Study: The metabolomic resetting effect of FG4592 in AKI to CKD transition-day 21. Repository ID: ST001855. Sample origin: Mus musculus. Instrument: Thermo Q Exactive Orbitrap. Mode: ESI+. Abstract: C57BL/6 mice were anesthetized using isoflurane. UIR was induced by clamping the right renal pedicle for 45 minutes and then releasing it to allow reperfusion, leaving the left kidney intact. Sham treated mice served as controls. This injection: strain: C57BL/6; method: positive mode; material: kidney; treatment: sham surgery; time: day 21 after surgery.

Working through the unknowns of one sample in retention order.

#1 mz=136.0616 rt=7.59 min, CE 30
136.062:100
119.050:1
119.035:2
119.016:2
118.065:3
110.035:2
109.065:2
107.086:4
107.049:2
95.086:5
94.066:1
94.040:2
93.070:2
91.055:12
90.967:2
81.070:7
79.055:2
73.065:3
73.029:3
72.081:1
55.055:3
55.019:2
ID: Best ion formula, uncertain: C5H6N5+.

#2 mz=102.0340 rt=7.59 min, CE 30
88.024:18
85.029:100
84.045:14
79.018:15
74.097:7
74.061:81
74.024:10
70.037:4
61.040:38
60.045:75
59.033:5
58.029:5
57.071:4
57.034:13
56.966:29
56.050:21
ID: Unknown. The spectrum may be mixed.

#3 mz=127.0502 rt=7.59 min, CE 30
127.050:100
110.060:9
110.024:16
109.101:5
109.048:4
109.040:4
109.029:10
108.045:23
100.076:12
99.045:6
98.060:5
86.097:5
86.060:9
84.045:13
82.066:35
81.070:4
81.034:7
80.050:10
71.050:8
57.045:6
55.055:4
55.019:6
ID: C5H7N2O2+; most likely C5H6N2O2 as [M+H]+. No structure assigned. The spectrum may be mixed.
